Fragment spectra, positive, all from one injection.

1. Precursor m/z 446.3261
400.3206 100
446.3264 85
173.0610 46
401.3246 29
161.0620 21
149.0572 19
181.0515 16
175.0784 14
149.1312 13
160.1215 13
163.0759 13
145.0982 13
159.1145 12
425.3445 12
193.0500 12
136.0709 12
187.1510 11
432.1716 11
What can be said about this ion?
The ion is C27H44NO4+. Retention 394 s.

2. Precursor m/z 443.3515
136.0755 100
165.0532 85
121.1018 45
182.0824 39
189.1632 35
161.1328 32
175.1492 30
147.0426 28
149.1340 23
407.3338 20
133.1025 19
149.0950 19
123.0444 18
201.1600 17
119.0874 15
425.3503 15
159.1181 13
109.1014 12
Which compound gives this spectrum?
Tentative composition C29H47O3+. Retention 456 s.

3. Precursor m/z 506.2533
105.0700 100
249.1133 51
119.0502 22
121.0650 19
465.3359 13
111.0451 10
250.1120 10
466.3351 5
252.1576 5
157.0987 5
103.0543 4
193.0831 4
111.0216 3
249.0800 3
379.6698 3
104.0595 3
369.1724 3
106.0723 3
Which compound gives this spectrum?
Small ions: 121.0650 C8H9O+, 105.0700 C8H9+. Retention 454 s.

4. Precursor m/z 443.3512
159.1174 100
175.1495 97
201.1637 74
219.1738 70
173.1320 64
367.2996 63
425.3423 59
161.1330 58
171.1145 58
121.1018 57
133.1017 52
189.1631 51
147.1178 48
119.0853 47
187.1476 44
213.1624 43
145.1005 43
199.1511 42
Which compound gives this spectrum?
Likely formula C29H46O3 ([M+H]+, ion C29H47O3+). Estimated probability 0.78. Retention 400 s.
Peak formulas, by exact mass: 425.3423 = C29H45O2+ (loss of H2O) | 367.2996 = C26H39O+ (loss of C3H8O2) | 219.1738 = C15H23O+ | 201.1637 = C15H21+ | 189.1631 = C14H21+ | 187.1476 = C14H19+ | 173.1320 = C13H17+ | 161.1330 = C12H17+ | 159.1174 = C12H15+ | 145.1005 = C11H13+ | 133.1017 = C10H13+ | 121.1018 = C9H13+ | 119.0853 = C9H11+

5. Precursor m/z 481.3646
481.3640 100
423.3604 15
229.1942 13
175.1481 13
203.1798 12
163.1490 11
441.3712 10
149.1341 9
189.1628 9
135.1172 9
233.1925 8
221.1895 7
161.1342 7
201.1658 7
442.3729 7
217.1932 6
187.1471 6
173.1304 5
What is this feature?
Tentative composition C30H50NaO3+. Estimated probability 0.54. Retention 438 s.
Peak formulas, by exact mass: 481.3640 = C30H50NaO3+ precursor | 229.1942 = C17H25+ | 221.1895 = C15H25O+ | 203.1798 = C15H23+ | 189.1628 = C14H21+ | 187.1471 = C14H19+ | 175.1481 = C13H19+ | 135.1172 = C10H15+

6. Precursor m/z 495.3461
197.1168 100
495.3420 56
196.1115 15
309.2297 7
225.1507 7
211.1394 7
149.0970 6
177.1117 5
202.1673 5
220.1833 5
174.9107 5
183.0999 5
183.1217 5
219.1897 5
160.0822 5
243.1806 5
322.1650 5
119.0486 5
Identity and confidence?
Tentative composition C30H48NaO4+. A better scan would help confirm this. Estimated probability 0.69. Retention 418 s.
Peak formulas, by exact mass: 495.3420 = C30H48NaO4+ precursor | 197.1168 = C11H17O3+ | 183.0999 = C8H16NaO3+ | 119.0486 = C8H7O+

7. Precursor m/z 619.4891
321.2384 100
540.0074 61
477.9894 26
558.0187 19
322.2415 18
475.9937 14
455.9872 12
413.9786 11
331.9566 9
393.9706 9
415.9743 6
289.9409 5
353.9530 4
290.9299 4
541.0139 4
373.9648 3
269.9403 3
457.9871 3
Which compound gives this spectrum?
The ion is C36H68NaO6+. Much of the strong signal is not assigned to this ion. Retention 436 s.

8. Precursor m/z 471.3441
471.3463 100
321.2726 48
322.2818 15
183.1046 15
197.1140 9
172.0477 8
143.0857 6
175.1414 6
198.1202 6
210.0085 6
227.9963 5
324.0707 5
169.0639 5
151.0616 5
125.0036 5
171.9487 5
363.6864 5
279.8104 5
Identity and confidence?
Small ions: 151.0616 C6H7N4O+, 143.0857 C11H11+. Retention 459 s.

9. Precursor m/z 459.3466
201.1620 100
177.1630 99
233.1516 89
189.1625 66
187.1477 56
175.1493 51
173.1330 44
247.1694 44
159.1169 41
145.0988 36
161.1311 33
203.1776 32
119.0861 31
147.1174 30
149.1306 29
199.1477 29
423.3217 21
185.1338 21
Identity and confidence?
The ion is C29H47O4+. A better scan would help confirm this. Retention 399 s.

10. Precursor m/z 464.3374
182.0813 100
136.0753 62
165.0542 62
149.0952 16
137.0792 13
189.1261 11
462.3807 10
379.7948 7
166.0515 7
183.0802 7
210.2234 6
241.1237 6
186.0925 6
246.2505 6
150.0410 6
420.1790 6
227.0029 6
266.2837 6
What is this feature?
Likely formula C27H45NO5 ([M+H]+, ion C27H46NO5+). Likely class: Carboxylic acids and derivatives. Estimated probability 0.76. Retention 396 s.
Peak formulas, by exact mass: 266.2837 = C18H36N+ (loss of C9H10O5) | 183.0802 = C13H11O+ | 182.0813 = C9H12NO3+ | 165.0542 = C9H9O3+ | 149.0952 = C10H13O+ | 136.0753 = C8H10NO+
Ranked candidates for C27H45NO5 [M+H]+: CCCCCCCC(O)CCCCCCCCCC(=O)NC(Cc1ccc(O)cc1)C(=O)O (in silico), p=0.12 | O=C(CCCCCCCCCCCCCCCCCO)NC(Cc1ccc(O)cc1)C(=O)O (in silico), p=0.06 | CCCCCCCCCCCCCCCC(O)CC(=O)NC(Cc1ccc(O)cc1)C(=O)O (in silico), p=0.03 | not listed, p=0.79

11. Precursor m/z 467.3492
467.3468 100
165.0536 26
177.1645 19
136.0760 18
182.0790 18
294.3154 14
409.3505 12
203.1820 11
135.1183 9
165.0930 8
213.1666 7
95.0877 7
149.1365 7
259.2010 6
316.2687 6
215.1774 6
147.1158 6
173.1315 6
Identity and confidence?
Small ions: 136.0760 C8H10NO+. Retention 437 s.

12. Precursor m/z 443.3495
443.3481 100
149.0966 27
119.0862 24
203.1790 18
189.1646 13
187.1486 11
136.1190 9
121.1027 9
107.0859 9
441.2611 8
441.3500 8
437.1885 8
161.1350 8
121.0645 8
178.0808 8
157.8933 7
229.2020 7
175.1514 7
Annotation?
Small ions: 149.0966 C10H13O+, 121.0645 C8H9O+, 107.0859 C8H11+. Retention 422 s.

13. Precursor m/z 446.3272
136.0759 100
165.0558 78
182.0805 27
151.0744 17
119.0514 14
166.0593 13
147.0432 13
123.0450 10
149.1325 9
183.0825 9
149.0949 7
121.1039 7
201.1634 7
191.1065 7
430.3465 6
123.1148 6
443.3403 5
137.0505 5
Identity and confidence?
The ion is C27H44NO4+. A better scan would help confirm this. Estimated probability 0.91. Retention 457 s.
Peak formulas, by exact mass: 201.1634 = C15H21+ | 191.1065 = C12H15O2+ | 182.0805 = C9H12NO3+ | 151.0744 = C9H11O2+ | 149.1325 = C11H17+ | 147.0432 = C9H7O2+ | 136.0759 = C8H10NO+

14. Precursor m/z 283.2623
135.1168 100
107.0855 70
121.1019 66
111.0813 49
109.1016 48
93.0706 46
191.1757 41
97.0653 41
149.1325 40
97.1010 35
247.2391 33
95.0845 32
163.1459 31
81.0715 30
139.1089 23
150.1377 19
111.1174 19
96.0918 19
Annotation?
Likely formula C18H34O2 ([M+H]+, ion C18H35O2+). Estimated probability 0.85. Retention 423 s.
Peak formulas, by exact mass: 149.1325 = C11H17+ (loss of C7H18O2) | 135.1168 = C10H15+ (loss of C8H20O2) | 121.1019 = C9H13+ (loss of C9H22O2) | 111.1174 = C8H15+ (loss of C10H20O2) | 111.0813 = C7H11O+ (loss of C11H24O) | 109.1016 = C8H13+ (loss of C10H22O2) | 107.0855 = C8H11+ (loss of C10H24O2) | 97.1010 = C7H13+ (loss of C11H22O2) | 97.0653 = C6H9O+ (loss of C12H26O) | 95.0845 = C7H11+ (loss of C11H24O2) | 93.0706 = C7H9+ (loss of C11H26O2)

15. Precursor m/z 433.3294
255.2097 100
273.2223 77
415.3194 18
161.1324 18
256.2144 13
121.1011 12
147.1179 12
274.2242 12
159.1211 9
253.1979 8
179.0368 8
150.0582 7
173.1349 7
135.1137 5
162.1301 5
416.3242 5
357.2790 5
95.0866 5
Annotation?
Likely formula C27H44O4 ([M+H]+, ion C27H45O4+). A better scan would help confirm this. Estimated probability 0.71. Retention 417 s.
Peak formulas, by exact mass: 415.3194 = C27H43O3+ (loss of H2O) | 357.2790 = C24H37O2+ (loss of C3H8O2) | 273.2223 = C19H29O+ (loss of C8H16O3) | 255.2097 = C19H27+ (loss of C8H18O4) | 161.1324 = C12H17+ | 121.1011 = C9H13+
Ranked candidates for C27H44O4 [M+H]+: Barbourgenin, CC1C2C(CC3C4CCC5CC(O)CCC5(C)C4CCC32C)OC12CCC(CO)CO2, p=0.05 | CC1COC(C2(O)OC3CC4C5CCC6CC(O)CCC6(C)C5CCC4(C)C3C2C)C1, p=0.04 | CC1COC2(OC3CC4C5CCC6CC(O)CCC6(C)C5CCC4(C)C3C2C)C(O)C1, p=0.04 | not listed, p=0.87

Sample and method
Organism: Mus musculus
Instrument: impact
This injection: extract: methanol-water (1:1); material: caecum tissue; method: C18 RP-UHPLC, Bruker Maxis Impact, positive ESI; health: healthy
Study: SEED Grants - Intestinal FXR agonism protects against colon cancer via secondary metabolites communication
